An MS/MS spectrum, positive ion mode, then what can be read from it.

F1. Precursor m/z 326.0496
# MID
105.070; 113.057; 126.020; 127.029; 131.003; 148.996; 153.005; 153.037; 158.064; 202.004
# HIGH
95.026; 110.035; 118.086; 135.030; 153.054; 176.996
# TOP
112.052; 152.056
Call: Fragments with one fitting formula: 126.020 C5H4NO3+, 118.086 C5H12NO2+, 105.070 C8H9+. tR 1.7 min.

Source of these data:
Species: Solanum tuberosum
Instrument: maXis Impact
Preparation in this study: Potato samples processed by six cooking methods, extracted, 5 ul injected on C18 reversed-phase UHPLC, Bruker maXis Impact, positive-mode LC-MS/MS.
Strain: All Red
Method: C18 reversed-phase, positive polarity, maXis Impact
Flesh color: Red
Treatment: Microwaved
Material: potato tuber
Study: Potato Metabolites - C18-LC-MS/MS - Positive Polarity
